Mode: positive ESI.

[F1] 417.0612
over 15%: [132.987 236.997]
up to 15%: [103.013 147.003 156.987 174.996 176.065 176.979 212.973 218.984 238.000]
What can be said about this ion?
Neutral losses: C6H12O6 to 236.997. Candidate ion formulas, none certain: C15H17N2O10S+ 0.25. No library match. RT 0.4 min.

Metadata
Sample origin: Homo sapiens
MS platform: maXis
Material: plasma
Title: S aureus infection biomarkers
Accession: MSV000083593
